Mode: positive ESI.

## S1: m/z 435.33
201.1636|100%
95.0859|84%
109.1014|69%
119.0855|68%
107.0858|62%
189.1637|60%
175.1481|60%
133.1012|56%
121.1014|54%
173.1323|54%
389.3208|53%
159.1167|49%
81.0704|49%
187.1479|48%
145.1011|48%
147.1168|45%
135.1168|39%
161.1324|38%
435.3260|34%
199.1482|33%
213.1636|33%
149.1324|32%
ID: Fragments with one fitting formula: 173.1323 C13H17+, 161.1324 C12H17+, 159.1167 C12H15+, 149.1324 C11H17+, 147.1168 C11H15+, 145.1011 C11H13+, 133.1012 C10H13+, 119.0855 C9H11+, 109.1014 C8H13+, 107.0858 C8H11+, 95.0859 C7H11+, 81.0704 C6H9+. tR 402 s.

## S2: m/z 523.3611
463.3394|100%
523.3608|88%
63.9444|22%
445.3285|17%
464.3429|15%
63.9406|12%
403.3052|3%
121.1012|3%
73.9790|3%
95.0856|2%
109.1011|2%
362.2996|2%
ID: No annotation. tR 403 s.

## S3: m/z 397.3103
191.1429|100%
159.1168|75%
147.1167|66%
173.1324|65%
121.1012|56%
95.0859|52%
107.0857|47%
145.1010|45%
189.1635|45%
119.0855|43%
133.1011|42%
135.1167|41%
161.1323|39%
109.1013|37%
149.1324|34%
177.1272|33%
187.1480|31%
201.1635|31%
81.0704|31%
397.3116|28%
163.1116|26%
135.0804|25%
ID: Fragments with one fitting formula: 173.1324 C13H17+, 163.1116 C11H15O+, 161.1323 C12H17+, 159.1168 C12H15+, 149.1324 C11H17+, 147.1167 C11H15+, 145.1010 C11H13+, 135.0804 C9H11O+, 133.1011 C10H13+, 119.0855 C9H11+, 109.1013 C8H13+, 107.0857 C8H11+, 95.0859 C7H11+, 81.0704 C6H9+. tR 404 s.

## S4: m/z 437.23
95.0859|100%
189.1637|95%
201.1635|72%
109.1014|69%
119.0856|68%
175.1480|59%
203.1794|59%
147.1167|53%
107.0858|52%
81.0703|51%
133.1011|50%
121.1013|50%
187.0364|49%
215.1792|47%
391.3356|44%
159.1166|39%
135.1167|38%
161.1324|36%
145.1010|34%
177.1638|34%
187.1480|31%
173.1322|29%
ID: Fragments with one fitting formula: 173.1322 C13H17+, 161.1324 C12H17+, 159.1166 C12H15+, 147.1167 C11H15+, 145.1010 C11H13+, 133.1011 C10H13+, 119.0856 C9H11+, 109.1014 C8H13+, 107.0858 C8H11+, 95.0859 C7H11+, 81.0703 C6H9+. tR 404 s.

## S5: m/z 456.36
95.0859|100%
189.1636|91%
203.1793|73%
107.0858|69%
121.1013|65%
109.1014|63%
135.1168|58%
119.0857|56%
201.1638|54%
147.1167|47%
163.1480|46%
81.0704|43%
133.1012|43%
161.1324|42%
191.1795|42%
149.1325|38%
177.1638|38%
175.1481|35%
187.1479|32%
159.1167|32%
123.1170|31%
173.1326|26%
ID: Fragments with one fitting formula: 173.1326 C13H17+, 163.1480 C12H19+, 161.1324 C12H17+, 159.1167 C12H15+, 149.1325 C11H17+, 147.1167 C11H15+, 133.1012 C10H13+, 123.1170 C9H15+, 119.0857 C9H11+, 109.1014 C8H13+, 107.0858 C8H11+, 95.0859 C7H11+, 81.0704 C6H9+. tR 404 s.

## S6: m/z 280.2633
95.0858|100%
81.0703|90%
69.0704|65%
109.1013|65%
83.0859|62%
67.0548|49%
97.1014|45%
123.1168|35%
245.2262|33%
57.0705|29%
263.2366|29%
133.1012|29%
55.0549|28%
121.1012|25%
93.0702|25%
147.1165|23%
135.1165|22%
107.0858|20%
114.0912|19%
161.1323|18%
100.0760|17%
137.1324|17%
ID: Fragments with one fitting formula: 137.1324 C10H17+, 123.1168 C9H15+, 114.0912 C6H12NO+, 109.1013 C8H13+, 107.0858 C8H11+, 100.0760 C5H10NO+, 97.1014 C7H13+, 95.0858 C7H11+, 93.0702 C7H9+, 83.0859 C6H11+, 81.0703 C6H9+, 69.0704 C5H9+, 67.0548 C5H7+, 57.0705 C4H9+. tR 405 s.

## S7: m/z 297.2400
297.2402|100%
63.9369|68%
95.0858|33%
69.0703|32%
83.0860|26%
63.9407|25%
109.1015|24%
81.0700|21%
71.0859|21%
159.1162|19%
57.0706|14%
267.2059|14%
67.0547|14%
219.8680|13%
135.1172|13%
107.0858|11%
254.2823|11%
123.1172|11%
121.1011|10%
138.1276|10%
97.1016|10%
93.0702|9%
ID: Fragments with one fitting formula: 97.1016 C7H13+, 95.0858 C7H11+, 93.0702 C7H9+, 83.0860 C6H11+, 81.0700 C6H9+, 71.0859 C5H11+, 69.0703 C5H9+, 67.0547 C5H7+. tR 406 s.

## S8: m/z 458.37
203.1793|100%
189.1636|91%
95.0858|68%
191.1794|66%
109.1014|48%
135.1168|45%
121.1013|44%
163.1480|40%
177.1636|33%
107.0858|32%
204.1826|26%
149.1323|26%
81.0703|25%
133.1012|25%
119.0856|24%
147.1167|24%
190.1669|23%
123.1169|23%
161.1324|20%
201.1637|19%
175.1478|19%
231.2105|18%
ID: Likely formula C30H48O3 ([M+H]+, ion C30H49O3+). What was isolated is the M+1 isotope of that ion. tR 406 s.

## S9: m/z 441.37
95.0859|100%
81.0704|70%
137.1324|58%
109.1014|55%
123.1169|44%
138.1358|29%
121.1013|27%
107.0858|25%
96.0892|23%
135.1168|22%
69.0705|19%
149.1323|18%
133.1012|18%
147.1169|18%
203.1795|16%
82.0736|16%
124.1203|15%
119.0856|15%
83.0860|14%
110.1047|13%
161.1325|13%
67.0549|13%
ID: Fragments with one fitting formula: 161.1325 C12H17+, 149.1323 C11H17+, 147.1169 C11H15+, 137.1324 C10H17+, 133.1012 C10H13+, 123.1169 C9H15+, 119.0856 C9H11+, 109.1014 C8H13+, 107.0858 C8H11+, 95.0859 C7H11+, 83.0860 C6H11+, 81.0704 C6H9+, 69.0705 C5H9+, 67.0549 C5H7+. tR 406 s.

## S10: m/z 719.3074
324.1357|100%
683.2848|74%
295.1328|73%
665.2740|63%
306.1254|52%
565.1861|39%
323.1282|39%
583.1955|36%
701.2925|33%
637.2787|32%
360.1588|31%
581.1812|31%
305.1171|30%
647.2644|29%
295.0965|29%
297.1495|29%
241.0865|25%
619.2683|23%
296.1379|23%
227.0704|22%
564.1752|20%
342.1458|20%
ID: Not annotated. tR 407 s.

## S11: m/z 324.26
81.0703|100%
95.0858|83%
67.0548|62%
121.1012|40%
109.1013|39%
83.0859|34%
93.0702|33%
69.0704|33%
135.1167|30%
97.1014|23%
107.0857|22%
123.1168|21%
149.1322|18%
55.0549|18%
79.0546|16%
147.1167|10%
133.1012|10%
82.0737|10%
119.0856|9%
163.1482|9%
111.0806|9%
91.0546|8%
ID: Fragments with one fitting formula: 123.1168 C9H15+, 119.0856 C9H11+, 111.0806 C7H11O+, 109.1013 C8H13+, 107.0857 C8H11+, 97.1014 C7H13+, 95.0858 C7H11+, 93.0702 C7H9+, 91.0546 C7H7+, 83.0859 C6H11+, 81.0703 C6H9+, 79.0546 C6H7+, 69.0704 C5H9+, 67.0548 C5H7+, 55.0549 C4H7+. tR 409 s.

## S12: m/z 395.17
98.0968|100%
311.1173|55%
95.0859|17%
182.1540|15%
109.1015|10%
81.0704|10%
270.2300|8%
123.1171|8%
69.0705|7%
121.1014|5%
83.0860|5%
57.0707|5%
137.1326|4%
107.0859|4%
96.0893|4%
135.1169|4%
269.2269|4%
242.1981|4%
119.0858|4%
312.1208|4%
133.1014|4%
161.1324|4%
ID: Fragments with one fitting formula: 123.1171 C9H15+, 109.1015 C8H13+, 98.0968 C6H12N+, 95.0859 C7H11+, 83.0860 C6H11+, 81.0704 C6H9+, 69.0705 C5H9+. tR 410 s.

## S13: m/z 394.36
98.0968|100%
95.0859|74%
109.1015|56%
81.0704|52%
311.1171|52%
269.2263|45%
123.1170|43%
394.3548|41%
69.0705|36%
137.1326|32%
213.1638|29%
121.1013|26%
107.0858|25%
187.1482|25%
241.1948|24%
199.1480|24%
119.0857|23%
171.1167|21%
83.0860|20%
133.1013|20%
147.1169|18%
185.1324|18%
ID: Fragments with one fitting formula: 171.1167 C13H15+, 147.1169 C11H15+, 137.1326 C10H17+, 133.1013 C10H13+, 123.1170 C9H15+, 119.0857 C9H11+, 109.1015 C8H13+, 107.0858 C8H11+, 98.0968 C6H12N+, 95.0859 C7H11+, 83.0860 C6H11+, 81.0704 C6H9+, 69.0705 C5H9+. tR 410 s.

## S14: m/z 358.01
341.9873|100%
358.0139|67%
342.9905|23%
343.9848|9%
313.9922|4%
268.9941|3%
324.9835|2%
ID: Likely inorganic or metal-containing ion. tR 412 s.

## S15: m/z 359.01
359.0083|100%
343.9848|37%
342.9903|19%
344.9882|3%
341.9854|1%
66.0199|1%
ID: Likely inorganic or metal-containing ion. tR 412 s.

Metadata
Species: Euphorbiaceae
Mass spectrometer: Q-Exactive Plus
Preparation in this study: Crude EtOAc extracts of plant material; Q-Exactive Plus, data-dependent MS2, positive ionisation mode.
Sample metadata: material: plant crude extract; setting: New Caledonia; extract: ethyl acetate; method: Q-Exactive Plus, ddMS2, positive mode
Data set: New Caledonian Euphorbiaceae part1
Accession: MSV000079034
